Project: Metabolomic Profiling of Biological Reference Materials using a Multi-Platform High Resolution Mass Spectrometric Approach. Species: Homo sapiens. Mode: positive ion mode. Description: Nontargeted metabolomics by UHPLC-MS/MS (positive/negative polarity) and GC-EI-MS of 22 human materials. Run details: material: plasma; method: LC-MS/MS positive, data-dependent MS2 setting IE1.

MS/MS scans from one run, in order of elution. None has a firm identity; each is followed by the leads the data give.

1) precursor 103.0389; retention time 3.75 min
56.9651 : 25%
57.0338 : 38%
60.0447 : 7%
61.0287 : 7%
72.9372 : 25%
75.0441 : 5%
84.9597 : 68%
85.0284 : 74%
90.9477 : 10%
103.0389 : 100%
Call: Likely formula C4H6O3 ([M+H]+, ion C4H7O3+).

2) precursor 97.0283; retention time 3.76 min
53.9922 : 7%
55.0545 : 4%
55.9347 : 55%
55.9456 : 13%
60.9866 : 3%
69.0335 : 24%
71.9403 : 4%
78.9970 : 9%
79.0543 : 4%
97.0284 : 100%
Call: Tentative composition C5H5O2+.

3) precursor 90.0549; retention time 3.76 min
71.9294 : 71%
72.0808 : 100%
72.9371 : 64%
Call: Tentative composition C3H8NO2+. Some main peaks are unassigned, so the spectrum may be mixed.

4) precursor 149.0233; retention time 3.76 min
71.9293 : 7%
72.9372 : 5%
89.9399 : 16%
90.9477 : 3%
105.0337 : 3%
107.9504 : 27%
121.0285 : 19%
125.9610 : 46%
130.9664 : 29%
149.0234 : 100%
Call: Likely inorganic or metal-containing ion. Estimated probability 0.80.

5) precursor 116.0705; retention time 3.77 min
56.9425 : 10%
57.9351 : 3%
70.0652 : 100% (C4H8N+ pyrrolinium (proline/pyrrolidine immonium))
72.9371 : 19%
74.9376 : 19%
90.9477 : 11%
92.9481 : 13%
98.0600 : 7% (C5H8NO+ loss of H2O)
113.9637 : 8%
116.0706 : 46% (C5H10NO2+ (precursor))
Call: [M+H]+ of C5H9NO2, probably Proline, O=C(O)C1CCCN1. Class: Carboxylic acids and derivatives. Estimated probability 0.82.
Ranked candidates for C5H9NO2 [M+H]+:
Proline, O=C(O)C1CCCN1, p=82%
something else, p=18%

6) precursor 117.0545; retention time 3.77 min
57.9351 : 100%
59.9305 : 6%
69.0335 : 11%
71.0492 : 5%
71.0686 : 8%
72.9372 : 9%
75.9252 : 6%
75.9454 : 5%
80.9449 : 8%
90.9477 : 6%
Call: Likely formula C5H8O3 ([M+H]+, ion C5H9O3+).

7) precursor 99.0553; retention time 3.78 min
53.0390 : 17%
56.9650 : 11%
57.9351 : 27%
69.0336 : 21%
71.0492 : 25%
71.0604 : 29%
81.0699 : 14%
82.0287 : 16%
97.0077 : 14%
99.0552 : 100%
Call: Composition C4H7N2O+; not identified further.

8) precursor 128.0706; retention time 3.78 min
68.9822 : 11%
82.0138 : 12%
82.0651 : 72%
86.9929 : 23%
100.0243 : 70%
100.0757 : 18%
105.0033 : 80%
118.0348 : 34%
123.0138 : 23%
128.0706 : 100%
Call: Tentative composition C6H10NO2+.

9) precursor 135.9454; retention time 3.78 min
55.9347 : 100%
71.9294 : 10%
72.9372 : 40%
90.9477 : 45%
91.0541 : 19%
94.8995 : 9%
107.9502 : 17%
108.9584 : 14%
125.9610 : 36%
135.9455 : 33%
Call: Likely inorganic or metal-containing ion. Estimated probability 0.80.

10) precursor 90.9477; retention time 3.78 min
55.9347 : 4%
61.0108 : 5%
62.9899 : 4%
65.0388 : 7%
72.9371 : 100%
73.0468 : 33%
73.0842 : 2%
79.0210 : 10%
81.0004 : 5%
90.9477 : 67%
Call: Losses from the precursor: H2O to 72.9371.

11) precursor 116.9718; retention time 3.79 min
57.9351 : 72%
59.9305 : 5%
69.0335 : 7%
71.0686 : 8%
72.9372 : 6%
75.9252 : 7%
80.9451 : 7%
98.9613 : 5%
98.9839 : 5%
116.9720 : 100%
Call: Likely inorganic or metal-containing ion. Estimated probability 0.80.

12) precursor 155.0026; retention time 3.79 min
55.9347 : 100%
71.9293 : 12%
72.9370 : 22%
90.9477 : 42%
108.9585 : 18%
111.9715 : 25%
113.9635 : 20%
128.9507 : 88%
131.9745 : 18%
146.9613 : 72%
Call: Likely inorganic or metal-containing ion. Estimated probability 0.80.

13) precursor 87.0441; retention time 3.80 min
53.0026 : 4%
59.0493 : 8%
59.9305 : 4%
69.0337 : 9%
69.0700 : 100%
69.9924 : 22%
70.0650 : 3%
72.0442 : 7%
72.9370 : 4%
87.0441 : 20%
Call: Composition C4H7O2+; not identified further. This scan alone may not settle the call. Some main peaks are unassigned, so the spectrum may be mixed.

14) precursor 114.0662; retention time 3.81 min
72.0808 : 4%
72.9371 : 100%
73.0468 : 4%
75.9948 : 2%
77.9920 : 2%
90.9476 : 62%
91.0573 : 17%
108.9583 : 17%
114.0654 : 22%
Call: Composition C4H8N3O+; not identified further. This scan alone may not settle the call. Some main peaks are unassigned, so the spectrum may be mixed.

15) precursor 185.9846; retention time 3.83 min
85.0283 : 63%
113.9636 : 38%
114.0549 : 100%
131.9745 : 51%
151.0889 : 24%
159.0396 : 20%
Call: No annotation.

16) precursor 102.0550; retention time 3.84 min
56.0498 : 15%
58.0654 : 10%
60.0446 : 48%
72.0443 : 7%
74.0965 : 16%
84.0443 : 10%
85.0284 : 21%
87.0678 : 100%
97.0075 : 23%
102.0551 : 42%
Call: Likely formula C4H7NO2 ([M+H]+, ion C4H8NO2+).

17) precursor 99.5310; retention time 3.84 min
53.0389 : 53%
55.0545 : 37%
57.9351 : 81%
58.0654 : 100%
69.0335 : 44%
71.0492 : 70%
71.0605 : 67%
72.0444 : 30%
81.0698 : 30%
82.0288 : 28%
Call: Unknown.

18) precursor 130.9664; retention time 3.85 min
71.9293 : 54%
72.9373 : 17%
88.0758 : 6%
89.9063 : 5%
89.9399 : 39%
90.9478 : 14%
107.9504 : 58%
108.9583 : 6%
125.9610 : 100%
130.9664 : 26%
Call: Likely inorganic or metal-containing ion. Estimated probability 0.80.

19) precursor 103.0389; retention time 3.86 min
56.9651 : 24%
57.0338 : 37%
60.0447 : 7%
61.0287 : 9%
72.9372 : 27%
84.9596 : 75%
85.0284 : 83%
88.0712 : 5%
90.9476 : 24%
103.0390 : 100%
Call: Likely formula C4H6O3 ([M+H]+, ion C4H7O3+).

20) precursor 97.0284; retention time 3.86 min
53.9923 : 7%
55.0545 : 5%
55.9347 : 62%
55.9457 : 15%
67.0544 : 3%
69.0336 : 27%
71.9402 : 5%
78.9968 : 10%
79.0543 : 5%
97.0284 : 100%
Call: Tentative composition C5H5O2+.

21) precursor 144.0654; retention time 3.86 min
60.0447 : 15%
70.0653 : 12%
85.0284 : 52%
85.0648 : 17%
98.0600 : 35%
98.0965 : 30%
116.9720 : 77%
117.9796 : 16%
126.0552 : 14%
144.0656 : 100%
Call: Composition C6H10NO3+; not identified further.

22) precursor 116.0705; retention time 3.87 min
56.9425 : 11%
57.9350 : 4%
70.0652 : 100% (C4H8N+ pyrrolinium (proline/pyrrolidine immonium))
72.9371 : 22%
74.9376 : 22%
90.9477 : 12%
92.9481 : 14%
110.9585 : 3%
113.9636 : 7%
116.0705 : 32% (C5H10NO2+ (precursor))
Call: [M+H]+ of C5H9NO2, probably Proline, O=C(O)C1CCCN1. Class: Carboxylic acids and derivatives. Estimated probability 0.82.
Ranked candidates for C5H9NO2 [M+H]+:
Proline, O=C(O)C1CCCN1, p=82%
something else, p=18%

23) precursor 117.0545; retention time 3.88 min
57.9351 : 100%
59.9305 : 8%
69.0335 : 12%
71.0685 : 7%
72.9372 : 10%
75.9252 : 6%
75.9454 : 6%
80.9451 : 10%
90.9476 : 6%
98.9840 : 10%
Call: Likely formula C5H8O3 ([M+H]+, ion C5H9O3+).

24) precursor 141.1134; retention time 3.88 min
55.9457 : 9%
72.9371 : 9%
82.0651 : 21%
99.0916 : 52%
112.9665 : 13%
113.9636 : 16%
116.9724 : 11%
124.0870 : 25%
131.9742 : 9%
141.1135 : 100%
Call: [M+H]+ of C6H12N4; best candidate, uncertain: 2-(4-cyanobutyl)guanidine, N#CCCCCN=C(N)N.

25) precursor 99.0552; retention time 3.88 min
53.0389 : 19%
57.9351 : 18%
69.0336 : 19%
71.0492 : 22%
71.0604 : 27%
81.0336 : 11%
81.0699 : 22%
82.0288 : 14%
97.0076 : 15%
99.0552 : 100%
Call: Composition C4H7N2O+; not identified further.

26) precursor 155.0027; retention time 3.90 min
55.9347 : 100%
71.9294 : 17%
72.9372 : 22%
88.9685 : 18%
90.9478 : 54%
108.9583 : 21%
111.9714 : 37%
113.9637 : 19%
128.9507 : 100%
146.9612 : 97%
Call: Likely inorganic or metal-containing ion. Estimated probability 0.80.

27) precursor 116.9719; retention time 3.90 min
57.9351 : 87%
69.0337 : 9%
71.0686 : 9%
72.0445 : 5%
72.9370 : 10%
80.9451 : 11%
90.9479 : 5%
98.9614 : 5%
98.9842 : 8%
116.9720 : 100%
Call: Likely inorganic or metal-containing ion. Estimated probability 0.80.

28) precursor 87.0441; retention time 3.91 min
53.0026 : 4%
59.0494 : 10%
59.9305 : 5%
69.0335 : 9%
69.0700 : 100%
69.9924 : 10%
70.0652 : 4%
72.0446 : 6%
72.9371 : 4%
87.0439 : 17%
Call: Composition C4H7O2+; not identified further. This scan alone may not settle the call. Some main peaks are unassigned, so the spectrum may be mixed.

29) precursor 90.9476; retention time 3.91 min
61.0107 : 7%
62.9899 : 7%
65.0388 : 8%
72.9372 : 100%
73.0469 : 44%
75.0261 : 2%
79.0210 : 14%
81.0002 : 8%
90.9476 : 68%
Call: Losses from the precursor: H2O to 72.9372.

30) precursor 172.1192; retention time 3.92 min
70.0652 : 100% (C4H8N+ loss of C2H6N4O)
72.0444 : 5% (C3H6NO+ loss of C3H8N4)
89.0709 : 8% (C3H9N2O+ loss of C3H5N3)
90.0742 : 6%
112.0869 : 69% (C5H10N3+ loss of CH4N2O)
126.0917 : 2%
148.9768 : 4%
172.1197 : 35% (C6H14N5O+ (precursor))
Call: Likely formula C6H13N5O ([M+H]+, ion C6H14N5O+). Estimated probability 0.87.
